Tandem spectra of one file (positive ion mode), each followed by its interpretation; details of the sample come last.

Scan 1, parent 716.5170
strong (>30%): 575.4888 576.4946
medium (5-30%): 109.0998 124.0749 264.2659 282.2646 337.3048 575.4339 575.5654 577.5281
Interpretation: Best ion formula, uncertain: C39H75NO8P+. This scan alone may not settle the call. RT 9.0 min.

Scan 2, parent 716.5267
strong (>30%): 575.5055 [C37H67O4+] 576.5089 [C33H71NO4P+]
medium (5-30%): 95.0874 107.0840 219.2110 [C16H27+] 313.2743 [C19H37O3+] 337.2738 [C21H37O3+] 547.3524 577.5325 600.5101 [C35H71NO4P+]
Interpretation: Ion C39H75NO8P+, likely [M+H]+ of C39H74NO8P; structure open. Confidence 0.75. RT 9.0 min.

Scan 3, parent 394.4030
strong (>30%): 312.2955 312.3271 [C20H42NO+ (loss of C6H10)]
medium (5-30%): 116.1083 [C6H14NO+] 147.1191 173.0910 189.1414 209.1371 313.3040 392.3895 394.3972
Interpretation: Best ion formula, uncertain: C26H52NO+. Confidence 0.57. RT 9.0 min.

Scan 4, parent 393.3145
strong (>30%): 268.1823 393.3124 [C28H41O+ precursor]
medium (5-30%): 211.1425 215.1382 251.1781 [C19H23+] 253.1719 267.1713 269.1886 270.2040 312.3218
Interpretation: Best ion formula, uncertain: C28H41O+. Confidence 0.68. RT 9.0 min.
Chance of each structure for C28H44O3 [M+H-2H2O]+: 1alpha,25-dihydroxyvitamin D2, C=C1C(=CC=C2CCCC3(C)C2CCC3C(C)C=CC(C)C(C)(C)O)CC(O)CC1O, p=10% | none of these, p=90%

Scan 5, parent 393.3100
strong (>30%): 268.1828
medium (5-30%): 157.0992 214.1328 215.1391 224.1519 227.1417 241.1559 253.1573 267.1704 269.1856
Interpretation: Formula candidates: C23H41N2O3+ (score 0.09, explains 46%). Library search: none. RT 9.0 min.

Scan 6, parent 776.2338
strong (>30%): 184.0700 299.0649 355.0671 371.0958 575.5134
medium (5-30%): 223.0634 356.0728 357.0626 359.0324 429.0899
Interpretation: Reads as siloxane background ion. This scan alone may not settle the call. Confidence 0.93. RT 9.1 min.

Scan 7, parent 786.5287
strong (>30%): 184.0734 [C5H15NO4P+] 573.4940 574.5004
medium (5-30%): 116.0700 [C5H10NO2+] 185.0792 237.2191 [C16H29O+] 263.2356 [C18H31O+] 575.5057 783.1879 784.1924
Interpretation: Probably PS 36:3, C42H76NO10P, as [M+H]+. Confidence 0.86. RT 9.1 min.

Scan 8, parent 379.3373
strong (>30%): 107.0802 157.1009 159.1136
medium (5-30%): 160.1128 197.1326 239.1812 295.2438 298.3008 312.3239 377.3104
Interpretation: Best ion formula, uncertain: C28H43+. This scan alone may not settle the call. Some main peaks are unassigned, so the spectrum may be mixed. RT 9.2 min.

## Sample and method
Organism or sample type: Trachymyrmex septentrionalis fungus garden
Mass spectrometer: maXis
This injection: material: fungus garden; latitude and longitude as deposited: 33.08 N, 81.77 W; extract: dichloromethane-methanol 2:1; method: reverse phase C18, ESI positive, maXis Q-TOF
Study: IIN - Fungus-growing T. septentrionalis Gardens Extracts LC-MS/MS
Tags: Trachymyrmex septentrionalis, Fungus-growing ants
